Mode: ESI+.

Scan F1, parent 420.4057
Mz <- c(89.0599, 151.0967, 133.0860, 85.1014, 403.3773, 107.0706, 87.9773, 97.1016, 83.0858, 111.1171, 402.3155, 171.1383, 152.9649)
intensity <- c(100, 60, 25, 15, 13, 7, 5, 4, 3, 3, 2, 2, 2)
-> [M+NH4]+ of C24H50O4; a weak lead is 2-[2-(2-octadecoxyethoxy)ethoxy]ethanol, CCCCCCCCCCCCCCCCCCOCCOCCOCCO or something close to it. (p = 0.66). Retention 765 s.
Ranked candidates for C24H50O4 [M+NH4]+: 2-[2-(2-octadecoxyethoxy)ethoxy]ethanol, CCCCCCCCCCCCCCCCCCOCCOCCOCCO 0.66; CC(C)CCCCCCCCCCCCCCCOCCOCCOCCO (in silico) 0.03; something else 0.31

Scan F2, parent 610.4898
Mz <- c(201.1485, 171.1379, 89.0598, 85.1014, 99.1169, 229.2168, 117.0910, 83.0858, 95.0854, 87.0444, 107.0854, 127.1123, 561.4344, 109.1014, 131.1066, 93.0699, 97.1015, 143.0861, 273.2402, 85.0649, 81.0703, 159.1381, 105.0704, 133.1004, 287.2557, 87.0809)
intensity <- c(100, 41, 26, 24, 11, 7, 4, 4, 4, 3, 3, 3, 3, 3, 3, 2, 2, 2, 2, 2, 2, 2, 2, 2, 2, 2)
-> Ranked ion formulas (unconfirmed): C32H68NO9+ (97% of fragment height). The first would be C32H64O9 as [M+NH4]+. If C32H68NO9+: peaks explained: 201.1485 C11H21O3+, 171.1379 C10H19O2+. Retention 723 s.

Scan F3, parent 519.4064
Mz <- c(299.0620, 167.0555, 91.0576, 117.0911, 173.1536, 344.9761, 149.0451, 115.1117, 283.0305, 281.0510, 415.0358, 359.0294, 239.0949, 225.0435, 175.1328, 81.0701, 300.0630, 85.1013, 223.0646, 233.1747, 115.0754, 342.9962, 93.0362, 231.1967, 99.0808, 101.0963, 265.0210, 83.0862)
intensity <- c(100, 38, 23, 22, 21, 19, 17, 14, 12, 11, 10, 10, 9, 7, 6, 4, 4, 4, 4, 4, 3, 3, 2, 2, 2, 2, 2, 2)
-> By mass alone: 173.1536 C10H21O2+, 117.0911 C6H13O2+, 115.1117 C7H15O+. Retention 729 s.

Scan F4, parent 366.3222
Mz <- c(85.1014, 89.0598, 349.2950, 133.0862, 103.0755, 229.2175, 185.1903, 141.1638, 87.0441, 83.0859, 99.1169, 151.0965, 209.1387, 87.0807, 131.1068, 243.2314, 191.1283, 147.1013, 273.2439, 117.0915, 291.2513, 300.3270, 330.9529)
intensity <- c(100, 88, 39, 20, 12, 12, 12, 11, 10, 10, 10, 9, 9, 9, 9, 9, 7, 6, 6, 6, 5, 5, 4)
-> Losses from the precursor: NH3 to 349.2950. By mass alone: 141.1638 C10H21+, 133.0862 C6H13O3+, 103.0755 C5H11O2+, 99.1169 C7H15+, 89.0598 C4H9O2+, 87.0441 C4H7O2+, 85.1014 C6H13+, 83.0859 C6H11+. Retention 729 s.

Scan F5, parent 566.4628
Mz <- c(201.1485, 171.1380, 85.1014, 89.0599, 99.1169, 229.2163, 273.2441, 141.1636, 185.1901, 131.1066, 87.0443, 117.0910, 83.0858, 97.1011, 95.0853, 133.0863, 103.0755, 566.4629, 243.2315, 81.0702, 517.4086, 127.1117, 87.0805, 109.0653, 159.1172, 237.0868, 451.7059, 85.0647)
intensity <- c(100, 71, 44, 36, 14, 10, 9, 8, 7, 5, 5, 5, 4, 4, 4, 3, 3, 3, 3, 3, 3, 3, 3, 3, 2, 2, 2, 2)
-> Ranked ion formulas (unconfirmed): C30H64NO8+ (95% of fragment height). The first would be C30H60O8 as [M+NH4]+. If C30H64NO8+: assigned ions: 229.2163 C14H29O2+, 201.1485 C11H21O3+, 171.1380 C10H19O2+, 141.1636 C10H21+, 99.1169 C7H15+, 85.1014 C6H13+. Retention 728 s.

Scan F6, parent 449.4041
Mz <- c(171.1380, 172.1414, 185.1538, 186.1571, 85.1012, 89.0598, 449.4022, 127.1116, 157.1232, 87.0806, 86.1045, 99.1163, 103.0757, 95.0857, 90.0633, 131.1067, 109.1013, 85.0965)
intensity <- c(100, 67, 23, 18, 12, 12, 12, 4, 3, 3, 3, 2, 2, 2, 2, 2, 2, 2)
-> By mass alone: 171.1380 C10H19O2+, 89.0598 C4H9O2+, 85.1012 C6H13+. Retention 740 s.

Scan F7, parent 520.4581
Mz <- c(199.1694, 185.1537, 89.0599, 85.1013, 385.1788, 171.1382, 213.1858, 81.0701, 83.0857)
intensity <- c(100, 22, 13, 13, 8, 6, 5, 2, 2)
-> By mass alone: 171.1382 C10H19O2+, 89.0599 C4H9O2+, 85.1013 C6H13+. Ranked ion formulas (unconfirmed): C29H62NO6+ (86% of fragment height). The first would be C29H58O6 as [M+NH4]+. Retention 780 s.

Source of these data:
Source given for the study: environmental samples
MS platform: Q Exactive
Preparation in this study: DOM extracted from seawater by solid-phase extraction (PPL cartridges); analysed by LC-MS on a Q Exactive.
Method: Q Exactive LC-MS
Material: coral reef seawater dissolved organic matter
Extract: solid-phase extraction (PPL)
Setting: coral reef
Dataset: DOM - Curacao Coral Reef
Tags: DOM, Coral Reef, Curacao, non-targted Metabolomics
